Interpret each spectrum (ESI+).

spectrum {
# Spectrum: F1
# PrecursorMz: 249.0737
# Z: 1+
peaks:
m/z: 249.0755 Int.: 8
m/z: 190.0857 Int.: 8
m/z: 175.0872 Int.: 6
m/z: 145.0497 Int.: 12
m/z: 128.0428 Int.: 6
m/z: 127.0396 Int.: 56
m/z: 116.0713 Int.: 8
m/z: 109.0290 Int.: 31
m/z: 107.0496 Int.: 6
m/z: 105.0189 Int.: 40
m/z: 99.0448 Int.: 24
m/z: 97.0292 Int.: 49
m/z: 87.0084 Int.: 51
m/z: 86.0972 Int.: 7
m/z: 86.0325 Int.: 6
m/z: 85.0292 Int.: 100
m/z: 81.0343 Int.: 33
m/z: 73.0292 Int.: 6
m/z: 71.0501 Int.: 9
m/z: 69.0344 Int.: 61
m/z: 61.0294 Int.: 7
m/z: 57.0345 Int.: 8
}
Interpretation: Ion formula probably C11H14NaO5+. Retention time: 6.9 min.
Annotated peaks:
  57.0345 = C3H5O+
  61.0294 = C2H5O2+
  69.0344 = C4H5O+
  71.0501 = C4H7O+
  73.0292 = C3H5O2+
  81.0343 = C5H5O+
  85.0292 = C4H5O2+
  87.0084 = C3H3O3+
  97.0292 = C5H5O2+
  99.0448 = C5H7O2+
  105.0189 = C3H5O4+
  107.0496 = C7H7O+
  109.0290 = C6H5O2+
  127.0396 = C6H7O3+
  145.0497 = C6H9O4+
  249.0755 = C11H14NaO5+ precursor

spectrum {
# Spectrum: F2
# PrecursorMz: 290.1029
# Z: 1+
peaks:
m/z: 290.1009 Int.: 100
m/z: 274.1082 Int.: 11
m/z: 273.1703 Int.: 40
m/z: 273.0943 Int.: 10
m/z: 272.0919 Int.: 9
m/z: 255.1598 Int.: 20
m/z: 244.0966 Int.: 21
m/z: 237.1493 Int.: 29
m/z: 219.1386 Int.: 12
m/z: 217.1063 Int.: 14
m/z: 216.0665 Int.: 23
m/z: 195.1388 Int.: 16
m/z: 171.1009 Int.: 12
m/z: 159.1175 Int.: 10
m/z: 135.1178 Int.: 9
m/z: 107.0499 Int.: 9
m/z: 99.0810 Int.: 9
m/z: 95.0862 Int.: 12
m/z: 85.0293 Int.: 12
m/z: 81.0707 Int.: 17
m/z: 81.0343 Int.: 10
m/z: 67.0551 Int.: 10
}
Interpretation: Fragments with one fitting formula: 159.1175 C12H15+, 107.0499 C7H7O+, 99.0810 C6H11O+, 95.0862 C7H11+, 85.0293 C4H5O2+, 81.0707 C6H9+, 81.0343 C5H5O+, 67.0551 C5H7+. Retention time: 7.1 min.

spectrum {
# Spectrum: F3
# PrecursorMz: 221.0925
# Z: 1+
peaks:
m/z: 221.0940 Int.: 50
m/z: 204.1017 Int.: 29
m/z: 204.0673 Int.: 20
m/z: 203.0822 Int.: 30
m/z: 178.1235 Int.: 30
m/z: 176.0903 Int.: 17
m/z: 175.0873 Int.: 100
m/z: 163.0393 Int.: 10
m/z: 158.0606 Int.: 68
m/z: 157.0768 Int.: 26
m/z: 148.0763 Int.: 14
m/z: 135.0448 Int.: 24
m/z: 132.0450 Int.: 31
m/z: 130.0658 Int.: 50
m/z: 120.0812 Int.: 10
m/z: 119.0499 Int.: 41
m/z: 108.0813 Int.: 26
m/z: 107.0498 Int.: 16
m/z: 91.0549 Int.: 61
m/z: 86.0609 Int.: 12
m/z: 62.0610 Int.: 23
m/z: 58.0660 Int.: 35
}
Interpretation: Tentatively Oxindolylalanine, NC(CC1C(=O)Nc2ccccc21)C(=O)O (C11H12N2O3, [M+H]+). Retention time: 7.1 min.
Annotated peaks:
  58.0660 = C3H8N+
  62.0610 = C2H8NO+
  86.0609 = C4H8NO+
  91.0549 = C7H7+
  107.0498 = C7H7O+
  108.0813 = C7H10N+
  119.0499 = C8H7O+
  120.0812 = C8H10N+
  130.0658 = C9H8N+ (C2H5NO3 lost)
  132.0450 = C8H6NO+ (C3H7NO2 lost)
  135.0448 = C8H7O2+ (C3H6N2O lost)
  148.0763 = C9H10NO+ (C2H3NO2 lost)
  157.0768 = C10H9N2+ (CH2O2 + H2O lost)
  158.0606 = C10H8NO+ (CH5NO2 lost)
  163.0393 = C9H7O3+ (C2H6N2 lost)
  175.0873 = C10H11N2O+ (CH2O2 lost)
  203.0822 = C11H11N2O2+ (H2O lost)
  204.0673 = C11H10NO3+ (NH3 lost)
  221.0940 = C11H13N2O3+ precursor
Chance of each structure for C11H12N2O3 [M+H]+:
  Oxindolylalanine, NC(CC1C(=O)Nc2ccccc21)C(=O)O 64%
  5-hydroxy-l-tryptophan, NC(Cc1c[nH]c2ccc(O)cc12)C(=O)O 5%
  not listed 31%

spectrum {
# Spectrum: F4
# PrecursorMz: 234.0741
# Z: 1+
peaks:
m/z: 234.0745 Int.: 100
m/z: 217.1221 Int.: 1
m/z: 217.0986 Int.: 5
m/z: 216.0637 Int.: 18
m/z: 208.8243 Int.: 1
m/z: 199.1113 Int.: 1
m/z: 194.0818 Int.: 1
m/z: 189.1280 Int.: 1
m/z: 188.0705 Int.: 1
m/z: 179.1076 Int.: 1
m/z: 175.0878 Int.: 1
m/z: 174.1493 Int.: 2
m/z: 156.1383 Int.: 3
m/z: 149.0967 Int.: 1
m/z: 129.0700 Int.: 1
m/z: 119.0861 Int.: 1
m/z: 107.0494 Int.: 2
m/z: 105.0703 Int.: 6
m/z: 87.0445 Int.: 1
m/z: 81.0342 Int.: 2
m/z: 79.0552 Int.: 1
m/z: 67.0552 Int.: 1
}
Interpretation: Ion formula probably C10H13NNaO4+. Retention time: 6.3 min.
Annotated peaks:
  67.0552 = C5H7+
  79.0552 = C6H7+
  81.0342 = C5H5O+
  87.0445 = C4H7O2+
  105.0703 = C8H9+
  107.0494 = C7H7O+
  119.0861 = C9H11+
  194.0818 = C10H12NO3+ (HNaO lost)
  216.0637 = C10H11NNaO3+ (H2O lost)
  234.0745 = C10H13NNaO4+ precursor

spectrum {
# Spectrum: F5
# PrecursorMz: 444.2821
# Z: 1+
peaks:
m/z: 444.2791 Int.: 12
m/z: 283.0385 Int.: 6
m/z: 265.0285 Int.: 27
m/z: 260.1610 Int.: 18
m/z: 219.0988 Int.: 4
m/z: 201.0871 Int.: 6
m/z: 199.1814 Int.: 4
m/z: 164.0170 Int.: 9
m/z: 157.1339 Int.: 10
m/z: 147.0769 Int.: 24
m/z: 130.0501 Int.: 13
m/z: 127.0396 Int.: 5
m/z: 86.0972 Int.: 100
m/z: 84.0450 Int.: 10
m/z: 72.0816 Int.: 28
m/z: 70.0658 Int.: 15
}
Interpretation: Fragments with one fitting formula: 157.1339 C8H17N2O+, 147.0769 C5H11N2O3+, 130.0501 C5H8NO3+, 127.0396 C6H7O3+, 86.0972 C5H12N+, 84.0450 C4H6NO+, 72.0816 C4H10N+, 70.0658 C4H8N+. Commonly read as 86.0972 (leucine or isoleucine immonium), 70.0658 (proline immonium), though other structures fit. Tentative formulas, best first: C20H38N5O6+ (75% of fragment height). Retention time: 6.5 min.

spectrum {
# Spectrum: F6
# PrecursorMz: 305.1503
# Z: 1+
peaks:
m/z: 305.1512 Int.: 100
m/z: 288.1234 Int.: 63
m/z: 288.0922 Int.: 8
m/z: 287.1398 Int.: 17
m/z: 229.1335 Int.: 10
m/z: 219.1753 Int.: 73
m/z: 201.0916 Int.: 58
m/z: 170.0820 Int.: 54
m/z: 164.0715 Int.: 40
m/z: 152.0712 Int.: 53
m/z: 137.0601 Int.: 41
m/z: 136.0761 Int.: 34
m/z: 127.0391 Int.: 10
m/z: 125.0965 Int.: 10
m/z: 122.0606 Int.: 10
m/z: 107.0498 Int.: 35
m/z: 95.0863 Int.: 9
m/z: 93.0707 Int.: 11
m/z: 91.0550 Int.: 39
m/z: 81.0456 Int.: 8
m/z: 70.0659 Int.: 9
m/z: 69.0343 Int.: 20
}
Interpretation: Ion formula probably C16H21N2O4+. Retention time: 6.7 min.
Annotated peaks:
  69.0343 = C4H5O+
  70.0659 = C4H8N+
  81.0456 = C4H5N2+
  91.0550 = C7H7+
  93.0707 = C7H9+
  95.0863 = C7H11+
  107.0498 = C7H7O+
  122.0606 = C7H8NO+
  125.0965 = C8H13O+
  127.0391 = C6H7O3+
  136.0761 = C8H10NO+
  137.0601 = C8H9O2+
  152.0712 = C8H10NO2+
  164.0715 = C9H10NO2+
  170.0820 = C8H12NO3+
  201.0916 = C13H13O2+
  287.1398 = C16H19N2O3+ (H2O lost)
  305.1512 = C16H21N2O4+ precursor

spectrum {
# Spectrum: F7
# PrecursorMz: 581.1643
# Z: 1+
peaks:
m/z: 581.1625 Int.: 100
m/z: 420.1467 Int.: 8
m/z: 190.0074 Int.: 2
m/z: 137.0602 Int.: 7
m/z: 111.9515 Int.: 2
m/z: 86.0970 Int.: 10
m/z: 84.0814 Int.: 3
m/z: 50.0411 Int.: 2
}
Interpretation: Fragments with one fitting formula: 86.0970 C5H12N+, 84.0814 C5H10N+. Commonly read as 86.0970 (leucine or isoleucine immonium), 84.0814 (lysine or pipecolate immonium), though other structures fit. Retention time: 6.4 min.

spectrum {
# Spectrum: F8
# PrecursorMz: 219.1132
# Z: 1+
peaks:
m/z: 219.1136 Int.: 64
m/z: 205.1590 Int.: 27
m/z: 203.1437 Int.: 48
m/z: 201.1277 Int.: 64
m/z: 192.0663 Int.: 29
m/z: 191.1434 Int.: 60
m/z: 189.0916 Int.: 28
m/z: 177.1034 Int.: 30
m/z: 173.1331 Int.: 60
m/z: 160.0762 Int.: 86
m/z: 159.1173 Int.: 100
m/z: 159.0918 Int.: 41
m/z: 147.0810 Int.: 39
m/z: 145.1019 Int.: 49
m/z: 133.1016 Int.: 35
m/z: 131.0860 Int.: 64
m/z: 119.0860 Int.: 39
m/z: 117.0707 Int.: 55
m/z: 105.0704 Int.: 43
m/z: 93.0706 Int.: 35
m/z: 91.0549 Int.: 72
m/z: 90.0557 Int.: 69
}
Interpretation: C12H15N2O2+; most likely C12H14N2O2 as [M+H]+. No structure assigned. Retention time: 7.3 min.
Annotated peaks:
  90.0557 = C3H8NO2+
  91.0549 = C7H7+
  93.0706 = C7H9+
  105.0704 = C8H9+
  117.0707 = C9H9+
  119.0860 = C9H11+
  131.0860 = C10H11+ (C2H4N2O2 lost)
  133.1016 = C10H13+ (C2H2N2O2 lost)
  145.1019 = C11H13+ (CH2N2O2 lost)
  147.0810 = C10H11O+ (C2H4N2O lost)
  159.0918 = C10H11N2+ (C2H4O2 lost)
  160.0762 = C10H10NO+ (C2H5NO lost)
  177.1034 = C10H13N2O+ (C2H2O lost)
  219.1136 = C12H15N2O2+ precursor
Chance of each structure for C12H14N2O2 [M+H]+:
  N-Acetylserotonin, CC(=O)NCCc1c[nH]c2ccc(O)cc12 44%
  not listed 56%

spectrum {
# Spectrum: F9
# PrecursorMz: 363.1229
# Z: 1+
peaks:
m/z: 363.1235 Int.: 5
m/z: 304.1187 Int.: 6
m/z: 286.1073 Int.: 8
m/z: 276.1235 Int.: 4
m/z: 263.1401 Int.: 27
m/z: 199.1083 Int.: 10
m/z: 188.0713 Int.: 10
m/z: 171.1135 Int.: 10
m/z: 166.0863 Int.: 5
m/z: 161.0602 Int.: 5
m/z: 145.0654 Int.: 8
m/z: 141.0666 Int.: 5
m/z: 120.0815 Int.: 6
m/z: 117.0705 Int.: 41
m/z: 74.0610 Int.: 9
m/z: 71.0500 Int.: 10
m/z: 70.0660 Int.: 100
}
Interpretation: Tentative formulas, best first: C14H23N2O7S+ (82% of fragment height); C17H20ClN4O3+ (93% of fragment height). Assuming C14H23N2O7S+: assigned ions: 263.1401 C14H19N2O3+, 199.1083 C9H15N2O3+, 188.0713 C11H10NO2+, 171.1135 C8H15N2O2+, 166.0863 C9H12NO2+, 161.0602 C10H9O2+, 145.0654 C10H9O+, 141.0666 C6H9N2O2+, 120.0815 C8H10N+, 117.0705 C9H9+, 74.0610 C3H8NO+, 71.0500 C4H7O+, 70.0660 C4H8N+. Retention time: 7.0 min.

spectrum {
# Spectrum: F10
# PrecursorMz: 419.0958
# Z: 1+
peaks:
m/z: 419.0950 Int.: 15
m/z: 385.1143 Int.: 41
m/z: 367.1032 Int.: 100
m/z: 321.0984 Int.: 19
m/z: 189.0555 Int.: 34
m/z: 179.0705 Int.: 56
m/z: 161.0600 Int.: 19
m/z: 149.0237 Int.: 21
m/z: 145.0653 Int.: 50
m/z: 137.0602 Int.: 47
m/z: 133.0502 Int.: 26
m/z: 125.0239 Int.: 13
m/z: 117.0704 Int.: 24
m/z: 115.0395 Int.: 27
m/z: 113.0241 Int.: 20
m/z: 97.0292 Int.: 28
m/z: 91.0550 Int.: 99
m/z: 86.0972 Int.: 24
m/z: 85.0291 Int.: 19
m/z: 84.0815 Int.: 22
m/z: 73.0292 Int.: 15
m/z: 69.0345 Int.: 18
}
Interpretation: Fragments with one fitting formula: 149.0237 C8H5O3+, 133.0502 C5H9O4+, 125.0239 C6H5O3+, 117.0704 C9H9+, 115.0395 C5H7O3+, 113.0241 C5H5O3+, 97.0292 C5H5O2+, 91.0550 C7H7+, 86.0972 C5H12N+, 85.0291 C4H5O2+, 84.0815 C5H10N+, 73.0292 C3H5O2+. Commonly read as 149.0237 (phthalate), 91.0550 (benzyl or tropylium), 86.0972 (leucine or isoleucine immonium), though other structures fit. Retention time: 6.7 min.

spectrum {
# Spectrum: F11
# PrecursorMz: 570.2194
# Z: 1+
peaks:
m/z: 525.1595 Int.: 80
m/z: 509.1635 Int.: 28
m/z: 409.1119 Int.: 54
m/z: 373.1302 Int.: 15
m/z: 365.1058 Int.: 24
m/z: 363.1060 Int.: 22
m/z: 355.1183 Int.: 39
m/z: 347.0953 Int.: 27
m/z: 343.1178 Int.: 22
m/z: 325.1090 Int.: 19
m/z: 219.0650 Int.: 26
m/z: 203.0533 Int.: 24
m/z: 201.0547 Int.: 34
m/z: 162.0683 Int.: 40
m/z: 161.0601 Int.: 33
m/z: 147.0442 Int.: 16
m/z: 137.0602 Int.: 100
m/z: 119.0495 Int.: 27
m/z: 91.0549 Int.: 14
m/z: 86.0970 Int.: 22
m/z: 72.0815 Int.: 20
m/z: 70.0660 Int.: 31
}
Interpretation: The ion is C26H36NO13+. A better scan would help confirm this. Retention time: 7.2 min.

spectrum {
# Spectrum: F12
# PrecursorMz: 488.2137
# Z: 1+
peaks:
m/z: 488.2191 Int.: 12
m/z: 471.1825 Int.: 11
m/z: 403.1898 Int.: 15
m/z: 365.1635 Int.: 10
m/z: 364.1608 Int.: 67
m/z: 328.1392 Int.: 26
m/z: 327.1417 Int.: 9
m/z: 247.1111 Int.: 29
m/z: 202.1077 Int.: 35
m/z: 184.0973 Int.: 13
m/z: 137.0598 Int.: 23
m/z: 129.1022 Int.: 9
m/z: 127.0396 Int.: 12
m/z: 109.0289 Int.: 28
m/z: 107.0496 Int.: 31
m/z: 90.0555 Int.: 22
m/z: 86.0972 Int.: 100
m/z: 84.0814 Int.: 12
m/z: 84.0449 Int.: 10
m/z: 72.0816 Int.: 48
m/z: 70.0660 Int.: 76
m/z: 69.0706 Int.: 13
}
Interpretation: C22H34NO11+; most likely C22H33NO11 as [M+H]+. No structure assigned. Retention time: 6.6 min.
Annotated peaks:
  69.0706 = C5H9+
  70.0660 = C4H8N+
  72.0816 = C4H10N+
  84.0449 = C4H6NO+
  84.0814 = C5H10N+
  86.0972 = C5H12N+
  90.0555 = C3H8NO2+
  107.0496 = C7H7O+
  109.0289 = C6H5O2+
  127.0396 = C6H7O3+
  137.0598 = C8H9O2+
  184.0973 = C9H14NO3+
  202.1077 = C9H16NO4+
  488.2191 = C22H34NO11+ precursor

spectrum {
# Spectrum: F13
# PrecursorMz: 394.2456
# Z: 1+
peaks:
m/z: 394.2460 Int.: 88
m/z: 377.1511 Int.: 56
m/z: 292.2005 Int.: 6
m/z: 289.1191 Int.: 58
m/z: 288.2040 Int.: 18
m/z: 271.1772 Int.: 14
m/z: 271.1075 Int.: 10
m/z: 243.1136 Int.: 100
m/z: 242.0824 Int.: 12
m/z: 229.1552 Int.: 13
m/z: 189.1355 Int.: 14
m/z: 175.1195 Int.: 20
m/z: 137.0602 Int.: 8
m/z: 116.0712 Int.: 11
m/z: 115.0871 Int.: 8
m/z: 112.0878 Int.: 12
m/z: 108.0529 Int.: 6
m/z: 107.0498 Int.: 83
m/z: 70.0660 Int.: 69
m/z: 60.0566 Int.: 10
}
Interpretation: Fragments with one fitting formula: 116.0712 C5H10NO2+, 115.0871 C5H11N2O+, 112.0878 C5H10N3+, 107.0498 C7H7O+, 70.0660 C4H8N+. Commonly read as 70.0660 (proline immonium), though other structures fit. Tentative formulas, best first: C19H32N5O4+ (59% of fragment height). Retention time: 6.7 min.

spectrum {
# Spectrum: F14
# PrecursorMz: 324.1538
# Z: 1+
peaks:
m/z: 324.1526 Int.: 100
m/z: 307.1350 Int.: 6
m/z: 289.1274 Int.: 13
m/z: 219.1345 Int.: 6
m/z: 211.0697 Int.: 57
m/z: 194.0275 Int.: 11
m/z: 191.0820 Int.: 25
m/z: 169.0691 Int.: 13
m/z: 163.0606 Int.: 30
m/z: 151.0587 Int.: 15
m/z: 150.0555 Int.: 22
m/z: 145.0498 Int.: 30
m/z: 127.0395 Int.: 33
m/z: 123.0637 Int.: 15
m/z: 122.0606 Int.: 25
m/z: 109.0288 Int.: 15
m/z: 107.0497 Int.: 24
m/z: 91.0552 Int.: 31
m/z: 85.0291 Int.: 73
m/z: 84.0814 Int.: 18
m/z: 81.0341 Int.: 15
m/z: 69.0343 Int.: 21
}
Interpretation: Fragments with one fitting formula: 127.0395 C6H7O3+, 122.0606 C7H8NO+, 109.0288 C6H5O2+, 107.0497 C7H7O+, 91.0552 C7H7+, 85.0291 C4H5O2+, 84.0814 C5H10N+, 81.0341 C5H5O+, 69.0343 C4H5O+. Commonly read as 91.0552 (benzyl or tropylium), 84.0814 (lysine or pipecolate immonium), though other structures fit. Retention time: 6.6 min.

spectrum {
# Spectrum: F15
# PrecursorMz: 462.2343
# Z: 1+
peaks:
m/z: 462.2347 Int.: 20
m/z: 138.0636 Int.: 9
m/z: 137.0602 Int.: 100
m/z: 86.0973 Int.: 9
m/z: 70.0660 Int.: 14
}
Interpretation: Fragments with one fitting formula: 86.0973 C5H12N+, 70.0660 C4H8N+. Retention time: 7.2 min.

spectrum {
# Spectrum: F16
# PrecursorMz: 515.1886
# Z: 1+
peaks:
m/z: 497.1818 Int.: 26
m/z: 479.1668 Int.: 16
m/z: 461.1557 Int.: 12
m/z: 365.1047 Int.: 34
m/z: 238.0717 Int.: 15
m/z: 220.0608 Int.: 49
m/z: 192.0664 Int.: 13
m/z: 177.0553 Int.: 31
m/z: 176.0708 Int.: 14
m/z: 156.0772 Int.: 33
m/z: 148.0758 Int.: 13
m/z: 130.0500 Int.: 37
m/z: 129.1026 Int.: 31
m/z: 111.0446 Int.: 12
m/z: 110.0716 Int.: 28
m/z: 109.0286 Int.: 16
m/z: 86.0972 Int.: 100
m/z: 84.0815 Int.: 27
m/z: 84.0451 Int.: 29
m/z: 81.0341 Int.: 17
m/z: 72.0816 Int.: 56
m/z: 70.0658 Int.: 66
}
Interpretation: Fragments with one fitting formula: 156.0772 C6H10N3O2+, 129.1026 C6H13N2O+, 111.0446 C6H7O2+, 110.0716 C5H8N3+, 109.0286 C6H5O2+, 86.0972 C5H12N+, 84.0815 C5H10N+, 84.0451 C4H6NO+, 81.0341 C5H5O+, 72.0816 C4H10N+, 70.0658 C4H8N+. Commonly read as 110.0716 (histidine immonium), 86.0972 (leucine or isoleucine immonium), 84.0815 (lysine or pipecolate immonium), though other structures fit. Retention time: 6.6 min.

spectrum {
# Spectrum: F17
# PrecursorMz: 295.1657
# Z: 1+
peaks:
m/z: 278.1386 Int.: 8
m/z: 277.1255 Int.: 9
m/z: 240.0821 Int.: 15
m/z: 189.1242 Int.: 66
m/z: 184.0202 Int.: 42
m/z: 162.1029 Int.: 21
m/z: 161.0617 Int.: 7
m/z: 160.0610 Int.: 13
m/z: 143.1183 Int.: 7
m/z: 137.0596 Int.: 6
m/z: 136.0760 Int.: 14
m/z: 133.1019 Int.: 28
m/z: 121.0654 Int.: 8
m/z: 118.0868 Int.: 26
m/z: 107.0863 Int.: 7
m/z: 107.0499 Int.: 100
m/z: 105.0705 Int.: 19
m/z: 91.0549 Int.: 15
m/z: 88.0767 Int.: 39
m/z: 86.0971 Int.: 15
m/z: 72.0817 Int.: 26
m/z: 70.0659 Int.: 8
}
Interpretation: C15H23N2O4+; most likely C15H22N2O4 as [M+H]+. No structure assigned. Retention time: 6.8 min.
Annotated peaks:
  70.0659 = C4H8N+
  72.0817 = C4H10N+
  86.0971 = C5H12N+
  88.0767 = C4H10NO+
  91.0549 = C7H7+
  105.0705 = C8H9+
  107.0499 = C7H7O+
  107.0863 = C8H11+
  118.0868 = C5H12NO2+
  121.0654 = C8H9O+
  133.1019 = C10H13+
  136.0760 = C8H10NO+
  137.0596 = C8H9O2+
  143.1183 = C7H15N2O+
  160.0610 = C6H10NO4+
  189.1242 = C8H17N2O3+

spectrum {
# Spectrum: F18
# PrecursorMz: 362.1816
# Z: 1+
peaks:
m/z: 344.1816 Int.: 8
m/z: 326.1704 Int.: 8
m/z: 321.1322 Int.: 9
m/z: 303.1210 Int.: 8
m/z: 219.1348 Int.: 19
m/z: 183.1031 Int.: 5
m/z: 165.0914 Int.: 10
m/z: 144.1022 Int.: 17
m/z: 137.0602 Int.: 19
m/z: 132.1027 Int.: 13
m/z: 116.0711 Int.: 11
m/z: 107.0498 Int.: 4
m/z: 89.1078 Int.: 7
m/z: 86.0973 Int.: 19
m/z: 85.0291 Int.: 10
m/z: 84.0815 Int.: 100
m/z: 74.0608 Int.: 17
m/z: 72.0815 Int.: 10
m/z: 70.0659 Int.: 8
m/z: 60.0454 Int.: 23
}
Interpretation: Ion formula probably C16H28NO8+. Retention time: 6.7 min.
Annotated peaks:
  60.0454 = C2H6NO+
  70.0659 = C4H8N+
  72.0815 = C4H10N+
  74.0608 = C3H8NO+
  84.0815 = C5H10N+
  85.0291 = C4H5O2+
  86.0973 = C5H12N+
  107.0498 = C7H7O+
  116.0711 = C5H10NO2+
  132.1027 = C6H14NO2+
  137.0602 = C8H9O2+
  144.1022 = C7H14NO2+
  165.0914 = C10H13O2+
  183.1031 = C10H15O3+

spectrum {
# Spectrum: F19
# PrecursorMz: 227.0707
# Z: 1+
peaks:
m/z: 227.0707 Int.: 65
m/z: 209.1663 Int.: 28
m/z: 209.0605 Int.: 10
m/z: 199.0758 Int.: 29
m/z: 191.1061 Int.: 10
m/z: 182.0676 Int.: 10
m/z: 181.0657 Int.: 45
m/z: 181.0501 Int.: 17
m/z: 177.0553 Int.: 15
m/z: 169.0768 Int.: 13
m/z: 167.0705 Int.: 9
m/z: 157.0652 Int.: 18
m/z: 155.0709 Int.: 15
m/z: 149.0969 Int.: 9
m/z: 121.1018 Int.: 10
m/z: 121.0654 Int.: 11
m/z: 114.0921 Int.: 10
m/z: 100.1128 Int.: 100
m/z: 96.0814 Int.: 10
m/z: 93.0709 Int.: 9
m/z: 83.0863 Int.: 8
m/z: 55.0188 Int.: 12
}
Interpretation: The ion is C14H11O3+. Retention time: 7.3 min.

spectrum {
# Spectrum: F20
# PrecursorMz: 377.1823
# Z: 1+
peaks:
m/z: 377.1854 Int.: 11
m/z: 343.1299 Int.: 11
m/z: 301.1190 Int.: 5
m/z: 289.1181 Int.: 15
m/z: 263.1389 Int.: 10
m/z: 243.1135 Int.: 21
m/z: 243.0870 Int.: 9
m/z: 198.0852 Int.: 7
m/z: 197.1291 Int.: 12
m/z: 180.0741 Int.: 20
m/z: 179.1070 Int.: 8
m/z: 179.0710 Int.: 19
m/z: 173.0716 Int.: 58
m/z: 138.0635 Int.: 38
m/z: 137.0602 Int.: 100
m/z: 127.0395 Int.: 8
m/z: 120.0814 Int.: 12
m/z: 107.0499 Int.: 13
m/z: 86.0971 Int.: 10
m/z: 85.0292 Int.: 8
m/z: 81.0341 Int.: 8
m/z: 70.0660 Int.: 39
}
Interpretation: Ion formula probably C18H25N4O5+. Retention time: 6.8 min.
Annotated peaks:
  70.0660 = C4H8N+
  81.0341 = C5H5O+
  85.0292 = C4H5O2+
  86.0971 = C5H12N+
  107.0499 = C7H7O+
  120.0814 = C8H10N+
  127.0395 = C6H7O3+
  137.0602 = C8H9O2+
  173.0716 = C10H9N2O+
  179.0710 = C10H11O3+
  179.1070 = C11H15O2+
  197.1291 = C10H17N2O2+
  243.1135 = C14H15N2O2+
  301.1190 = C16H17N2O4+ (C2H8N2O lost)
  377.1854 = C18H25N4O5+ precursor

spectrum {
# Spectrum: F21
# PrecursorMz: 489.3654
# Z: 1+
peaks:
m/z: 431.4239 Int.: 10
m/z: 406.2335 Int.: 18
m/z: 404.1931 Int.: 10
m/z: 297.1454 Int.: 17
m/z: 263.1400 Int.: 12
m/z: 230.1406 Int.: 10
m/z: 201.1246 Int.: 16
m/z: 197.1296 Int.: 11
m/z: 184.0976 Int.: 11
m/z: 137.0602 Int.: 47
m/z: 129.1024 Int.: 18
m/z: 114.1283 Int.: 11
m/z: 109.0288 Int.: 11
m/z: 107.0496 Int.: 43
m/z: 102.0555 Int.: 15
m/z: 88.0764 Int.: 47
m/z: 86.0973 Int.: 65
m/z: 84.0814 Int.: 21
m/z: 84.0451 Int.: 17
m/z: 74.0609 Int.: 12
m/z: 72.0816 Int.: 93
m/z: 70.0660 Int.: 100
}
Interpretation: Ion formula probably C24H49N4O6+. Retention time: 6.5 min.
Annotated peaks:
  70.0660 = C4H8N+
  72.0816 = C4H10N+
  74.0609 = C3H8NO+
  84.0451 = C4H6NO+
  84.0814 = C5H10N+
  86.0973 = C5H12N+
  88.0764 = C4H10NO+
  102.0555 = C4H8NO2+
  107.0496 = C7H7O+
  109.0288 = C6H5O2+
  114.1283 = C7H16N+
  129.1024 = C6H13N2O+
  137.0602 = C8H9O2+
  184.0976 = C9H14NO3+
  197.1296 = C10H17N2O2+
  201.1246 = C9H17N2O3+
  230.1406 = C11H20NO4+
  263.1400 = C14H19N2O3+

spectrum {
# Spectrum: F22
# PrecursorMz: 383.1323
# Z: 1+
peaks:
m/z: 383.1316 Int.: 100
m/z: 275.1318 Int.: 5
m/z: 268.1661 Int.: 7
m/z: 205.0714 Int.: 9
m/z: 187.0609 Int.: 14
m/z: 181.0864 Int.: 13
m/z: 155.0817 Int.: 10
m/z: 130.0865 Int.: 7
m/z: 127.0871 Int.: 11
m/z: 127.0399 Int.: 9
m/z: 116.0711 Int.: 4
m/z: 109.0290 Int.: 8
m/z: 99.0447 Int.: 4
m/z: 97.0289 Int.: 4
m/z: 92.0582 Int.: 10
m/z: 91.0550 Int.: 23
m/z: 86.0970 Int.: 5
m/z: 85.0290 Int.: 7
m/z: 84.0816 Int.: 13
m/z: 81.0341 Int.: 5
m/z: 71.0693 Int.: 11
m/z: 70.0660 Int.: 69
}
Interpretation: Fragments with one fitting formula: 130.0865 C6H12NO2+, 127.0871 C6H11N2O+, 127.0399 C6H7O3+, 116.0711 C5H10NO2+, 109.0290 C6H5O2+, 99.0447 C5H7O2+, 97.0289 C5H5O2+, 91.0550 C7H7+, 86.0970 C5H12N+, 85.0290 C4H5O2+, 84.0816 C5H10N+, 81.0341 C5H5O+, 70.0660 C4H8N+. Commonly read as 91.0550 (benzyl or tropylium), 84.0816 (lysine or pipecolate immonium), 70.0660 (proline immonium), though other structures fit. Retention time: 7.1 min.

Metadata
Species: Cyrtopodium glutiniferum
MS platform: Q Exactive Plus
Preparation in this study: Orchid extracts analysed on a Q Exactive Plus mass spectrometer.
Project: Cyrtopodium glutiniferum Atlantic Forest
